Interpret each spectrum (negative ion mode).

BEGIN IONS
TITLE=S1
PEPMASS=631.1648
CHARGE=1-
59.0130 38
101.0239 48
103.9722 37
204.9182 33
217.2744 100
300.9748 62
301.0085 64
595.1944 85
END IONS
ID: Ion formula C24H36ClO17-; adduct and structure open. This ion alone may not settle the call. Some main peaks are unassigned, so the spectrum may be mixed. It comes off at 282 s. Energy setting: 40.

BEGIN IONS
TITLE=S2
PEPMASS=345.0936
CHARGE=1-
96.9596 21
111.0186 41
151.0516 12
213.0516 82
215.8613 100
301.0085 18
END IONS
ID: Tentative composition C13H17N2O9-. This scan alone may not settle the call. The spectrum may be mixed. It comes off at 282 s. Energy setting: 40.

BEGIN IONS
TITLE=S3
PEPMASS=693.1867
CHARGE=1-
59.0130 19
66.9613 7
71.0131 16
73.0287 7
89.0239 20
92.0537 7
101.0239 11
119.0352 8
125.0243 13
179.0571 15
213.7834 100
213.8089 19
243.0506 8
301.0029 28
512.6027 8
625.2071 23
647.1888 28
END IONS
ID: Ion formula C26H38NaO20-; adduct and structure open. This ion alone may not settle the call. It comes off at 282 s. Energy setting: 40.

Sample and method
Organism: Triticum aestivum
Acquired on: Thermo Q Exactive HF-X Orbitrap
Sample metadata: method: negative polarity, C18; extract: 80% methanol; material: grain; strain: Zhengmai 7698; sample source: wheat grains; cultivar: ZM7698
Dataset: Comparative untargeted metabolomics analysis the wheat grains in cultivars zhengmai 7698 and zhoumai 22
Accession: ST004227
